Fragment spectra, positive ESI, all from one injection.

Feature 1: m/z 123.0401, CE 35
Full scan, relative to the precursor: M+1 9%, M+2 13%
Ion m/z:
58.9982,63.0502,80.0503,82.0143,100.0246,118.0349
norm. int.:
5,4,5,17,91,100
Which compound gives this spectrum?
Probably not a sample metabolite as such: magnesium adduct ion, MgC4H7N2O+. (p = 0.89). It comes off at 13.9 min.

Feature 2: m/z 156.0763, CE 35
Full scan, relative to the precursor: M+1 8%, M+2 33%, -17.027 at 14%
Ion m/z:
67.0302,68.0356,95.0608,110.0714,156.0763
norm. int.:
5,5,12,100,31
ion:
-,-,C5H7N2+ (loss of CH3NO2),C5H8N3+ (loss of CH2O2),C6H10N3O2+ (precursor)
Best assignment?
Ion C6H10N3O2+, likely [M+H]+ of C6H9N3O2; structure open. (p = 0.72). It comes off at 14.2 min.
Possible structures for C6H9N3O2 [M+H]+ (probability): 38% histidine, NC(Cc1c[nH]cn1)C(=O)O; 5% 3-(1-Pyrazolyl)-alanine, NC(Cn1cccn1)C(=O)O; 4% Cc1ncc(N)n1CC(=O)O (in silico); 53% other

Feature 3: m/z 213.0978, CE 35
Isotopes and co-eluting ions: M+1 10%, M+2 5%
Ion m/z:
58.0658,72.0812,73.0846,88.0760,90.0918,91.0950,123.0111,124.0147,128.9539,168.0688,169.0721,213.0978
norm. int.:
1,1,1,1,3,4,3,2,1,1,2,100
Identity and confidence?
The ion is C7H18NO4S+. What was isolated is the M+1 isotope of that ion. It comes off at 14.5 min.

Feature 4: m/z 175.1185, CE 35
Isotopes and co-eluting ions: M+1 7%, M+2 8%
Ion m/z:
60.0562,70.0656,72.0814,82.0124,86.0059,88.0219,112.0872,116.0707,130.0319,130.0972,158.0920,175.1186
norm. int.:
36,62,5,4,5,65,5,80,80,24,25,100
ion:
-,C4H8N+,C4H10N+,-,-,-,C5H10N3+ (loss of CH5NO2),C5H10NO2+ (*CCCC(N)C(=O)O),-,C5H12N3O+ (loss of CH3NO),C6H12N3O2+ (loss of NH3),C6H15N4O2+ (precursor)
What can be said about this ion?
[M+H]+ of C6H14N4O2, probably Arginine, NC(N)=NCCCC(N)C(=O)O. (p = 0.89). It comes off at 14.2 min.
Possible structures for C6H14N4O2 [M+H]+ (probability): 89% Arginine, NC(N)=NCCCC(N)C(=O)O; 11% other

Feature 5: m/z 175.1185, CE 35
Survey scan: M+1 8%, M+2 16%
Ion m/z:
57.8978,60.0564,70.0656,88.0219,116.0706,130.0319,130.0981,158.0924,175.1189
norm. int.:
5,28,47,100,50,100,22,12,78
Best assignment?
[M+H]+ of C6H14N4O2, probably Arginine, NC(N)=NCCCC(N)C(=O)O. It comes off at 14.6 min.

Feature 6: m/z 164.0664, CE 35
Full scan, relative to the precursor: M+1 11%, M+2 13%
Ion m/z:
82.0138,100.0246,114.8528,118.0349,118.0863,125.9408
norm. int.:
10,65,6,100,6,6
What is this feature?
Probably not a sample metabolite as such: magnesium adduct ion, MgC6H10N3O+. (p = 0.65). It comes off at 14.5 min.

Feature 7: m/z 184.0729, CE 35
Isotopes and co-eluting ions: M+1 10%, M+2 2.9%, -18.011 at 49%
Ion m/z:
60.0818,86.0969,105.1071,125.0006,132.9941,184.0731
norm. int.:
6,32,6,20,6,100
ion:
-,C5H12N+ (loss of H3PO4),-,C2H6O4P+ (loss of C3H9N),-,C5H15NO4P+ (precursor)
What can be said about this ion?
The ion is C5H15NO4P+. This scan alone may not settle the call. (p = 0.98). It comes off at 14.5 min.

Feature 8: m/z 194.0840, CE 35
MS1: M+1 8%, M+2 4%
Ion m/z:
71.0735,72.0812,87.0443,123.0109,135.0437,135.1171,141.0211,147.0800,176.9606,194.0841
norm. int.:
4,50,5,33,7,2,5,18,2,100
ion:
-,C4H10N+,C4H7O2+,C3H7O3S+ (loss of C4H9N),-,-,-,-,-,C7H16NO3S+ (precursor)
What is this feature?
Ion C7H16NO3S+, likely [M+H-H2O]+ of C7H17NO4S; structure open. This scan alone may not settle the call. (p = 0.71). It comes off at 13.9 min.
Possible structures for C7H17NO4S [M+H-H2O]+ (probability): 32% 3-[2-hydroxypropyl(methyl)amino]propane-1-sulfonic acid, CC(O)CN(C)CCCS(=O)(=O)O; 68% other

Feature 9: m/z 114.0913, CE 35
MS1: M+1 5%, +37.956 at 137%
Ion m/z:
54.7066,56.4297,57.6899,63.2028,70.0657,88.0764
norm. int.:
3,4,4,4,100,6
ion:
-,-,-,-,C4H8N+ (loss of C2H4O),C4H10NO+ (loss of C2H2)
What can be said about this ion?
Ion C6H12NO+, likely [M+H]+ of C6H11NO; structure open. (p = 0.85). It comes off at 14.6 min.
Possible structures for C6H13NO2 [M+H-H2O]+ (probability): 16% 4-(2-Hydroxyethyl)morpholine, OCCN1CCOCC1; 84% other

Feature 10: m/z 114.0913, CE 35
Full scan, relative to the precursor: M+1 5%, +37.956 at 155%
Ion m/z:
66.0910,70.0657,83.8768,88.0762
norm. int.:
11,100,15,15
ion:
-,C4H8N+ (loss of C2H4O),-,C4H10NO+ (loss of C2H2)
What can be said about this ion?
Ion C6H12NO+, likely [M+H]+ of C6H11NO; structure open. (p = 0.72). It comes off at 14.2 min.
Possible structures for C6H11NO [M+H]+ (probability): 14% 2,4,5-trimethyl-2,5-dihydro-1,3-oxazole, CC1=NC(C)OC1C; 86% other

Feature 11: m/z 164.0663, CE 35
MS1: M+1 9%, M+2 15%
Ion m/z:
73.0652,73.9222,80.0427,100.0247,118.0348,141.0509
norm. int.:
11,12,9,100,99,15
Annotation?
Probably not a sample metabolite as such: magnesium adduct ion, MgC6H10N3O+. (p = 0.65). It comes off at 14.0 min.

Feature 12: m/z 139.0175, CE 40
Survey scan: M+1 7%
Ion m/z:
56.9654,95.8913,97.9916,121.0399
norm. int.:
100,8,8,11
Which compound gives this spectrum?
Likely inorganic or metal-containing ion. (p = 0.65). It comes off at 14.2 min.

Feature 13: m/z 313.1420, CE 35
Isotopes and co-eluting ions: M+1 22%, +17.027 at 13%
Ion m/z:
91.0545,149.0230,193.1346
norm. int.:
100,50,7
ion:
C7H7+,C8H5O3+,-
Identity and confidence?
Likely Benzyl butyl phthalate, CCCCOC(=O)c1ccccc1C(=O)OCc1ccccc1 or a close isomer (C19H20O4, [M+H]+). (p = 0.86). It comes off at 14.3 min.
Possible structures for C19H20O4 [M+H]+ (probability): 86% Benzyl butyl phthalate, CCCCOC(=O)c1ccccc1C(=O)OCc1ccccc1; 14% other

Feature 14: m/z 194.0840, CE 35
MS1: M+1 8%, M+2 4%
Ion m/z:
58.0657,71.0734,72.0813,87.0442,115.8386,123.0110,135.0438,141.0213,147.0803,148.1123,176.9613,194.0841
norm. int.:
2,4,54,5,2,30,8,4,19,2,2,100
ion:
-,-,C4H10N+,C4H7O2+,-,C3H7O3S+ (loss of C4H9N),-,-,-,-,-,C7H16NO3S+ (precursor)
What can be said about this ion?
Tentative composition C7H16NO3S+. (p = 0.77). It comes off at 14.3 min.

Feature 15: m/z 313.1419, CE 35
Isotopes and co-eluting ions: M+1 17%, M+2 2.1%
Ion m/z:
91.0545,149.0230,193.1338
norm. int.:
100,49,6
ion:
C7H7+,C8H5O3+,-
Identity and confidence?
Likely Benzyl butyl phthalate, CCCCOC(=O)c1ccccc1C(=O)OCc1ccccc1 or a close isomer (C19H20O4, [M+H]+). (p = 0.86). It comes off at 13.9 min.
Possible structures for C19H20O4 [M+H]+ (probability): 86% Benzyl butyl phthalate, CCCCOC(=O)c1ccccc1C(=O)OCc1ccccc1; 14% other

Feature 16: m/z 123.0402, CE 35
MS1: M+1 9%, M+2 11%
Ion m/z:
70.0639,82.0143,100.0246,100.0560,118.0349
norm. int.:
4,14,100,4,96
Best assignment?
Probably not a sample metabolite as such: magnesium adduct ion, MgC4H7N2O+. (p = 0.90). It comes off at 14.6 min.

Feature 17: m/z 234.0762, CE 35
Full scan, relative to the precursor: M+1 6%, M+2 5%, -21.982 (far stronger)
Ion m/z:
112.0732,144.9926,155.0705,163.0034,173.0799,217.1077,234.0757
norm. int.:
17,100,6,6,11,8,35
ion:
C4H11NNaO+,C3H6NaO3S+ (loss of C4H11NO),-,C3H8NaO4S+ (loss of C4H9N),-,-,C7H17NNaO4S+ (precursor)
Which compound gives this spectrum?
Tentatively C[N+](C)(CCO)CCCS(=O)(=O)[O-] (C7H17NO4S, [M+Na]+). (p = 0.59). It comes off at 13.9 min.
Possible structures for C7H17NO4S [M+Na]+ (probability): 59% C[N+](C)(CCO)CCCS(=O)(=O)[O-]; 41% other

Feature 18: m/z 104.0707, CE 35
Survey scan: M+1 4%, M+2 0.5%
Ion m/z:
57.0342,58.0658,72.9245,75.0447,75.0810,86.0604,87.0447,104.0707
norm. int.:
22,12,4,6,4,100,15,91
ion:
C3H5O+ (loss of CH5NO),C3H8N+ (loss of CH2O2),-,C3H7O2+ (loss of CH3N),-,C4H8NO+ (loss of H2O),C4H7O2+ (loss of NH3),C4H10NO2+ (precursor)
What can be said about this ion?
Tentatively 3-aminoisobutanoic acid, CC(CN)C(=O)O (C4H9NO2, [M+H]+). (p = 0.62). It comes off at 14.4 min.
Possible structures for C4H9NO2 [M+H]+ (probability): 62% 3-aminoisobutanoic acid, CC(CN)C(=O)O; 38% other

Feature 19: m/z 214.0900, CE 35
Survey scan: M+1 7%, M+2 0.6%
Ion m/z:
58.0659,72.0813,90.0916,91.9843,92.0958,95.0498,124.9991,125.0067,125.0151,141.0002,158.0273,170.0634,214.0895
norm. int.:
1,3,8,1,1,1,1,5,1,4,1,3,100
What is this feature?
Tentative composition C7H18NO4S+. What was isolated is the M+2 isotope of that ion. It comes off at 14.0 min.

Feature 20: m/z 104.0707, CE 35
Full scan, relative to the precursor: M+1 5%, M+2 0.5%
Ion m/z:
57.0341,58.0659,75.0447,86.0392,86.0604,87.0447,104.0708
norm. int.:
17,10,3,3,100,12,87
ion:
C3H5O+ (loss of CH5NO),C3H8N+ (loss of CH2O2),-,-,C4H8NO+ (loss of H2O),C4H7O2+ (loss of NH3),C4H10NO2+ (precursor)
What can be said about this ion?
Tentatively 3-aminoisobutanoic acid, CC(CN)C(=O)O (C4H9NO2, [M+H]+). (p = 0.62). It comes off at 14.0 min.
Possible structures for C4H9NO2 [M+H]+ (probability): 62% 3-aminoisobutanoic acid, CC(CN)C(=O)O; 38% other

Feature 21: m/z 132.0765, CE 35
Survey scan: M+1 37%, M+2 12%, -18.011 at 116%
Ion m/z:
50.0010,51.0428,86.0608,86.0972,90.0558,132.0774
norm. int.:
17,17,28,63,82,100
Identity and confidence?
Fragments with one fitting formula: 90.0558 C3H8NO2+, 86.0608 C4H8NO+. It comes off at 14.5 min.

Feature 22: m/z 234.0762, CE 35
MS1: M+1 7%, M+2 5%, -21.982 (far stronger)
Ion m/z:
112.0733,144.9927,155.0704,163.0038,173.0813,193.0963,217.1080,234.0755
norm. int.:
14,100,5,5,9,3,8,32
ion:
C4H11NNaO+,C3H6NaO3S+ (loss of C4H11NO),-,C3H8NaO4S+ (loss of C4H9N),-,-,-,C7H17NNaO4S+ (precursor)
What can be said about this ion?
Tentatively C[N+](C)(CCO)CCCS(=O)(=O)[O-] (C7H17NO4S, [M+Na]+). (p = 0.59). It comes off at 14.3 min.
Possible structures for C7H17NO4S [M+Na]+ (probability): 59% C[N+](C)(CCO)CCCS(=O)(=O)[O-]; 41% other

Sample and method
Organism or sample type: Mus musculus
Instrument: Thermo Q Exactive Orbitrap
Study design: Atlas of mouse fetal tissue metabolism from mid to late gestation in normal and diabetic (Akita) pregnancy, using 13C-glucose infusion of dams. Fetal brain and heart and maternal serum were compared across embryonic days and maternal genotype.
Preparation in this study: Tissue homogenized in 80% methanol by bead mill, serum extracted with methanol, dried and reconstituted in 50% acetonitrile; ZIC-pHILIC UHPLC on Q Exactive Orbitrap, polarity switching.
Sample: material: fetal brain; time: embryonic day 18; treatment: 13C-glucose infusion of dam for 3 hours; health: diabetic pregnancy (hyperglycemic); genotype: Akita diabetic dam
Title: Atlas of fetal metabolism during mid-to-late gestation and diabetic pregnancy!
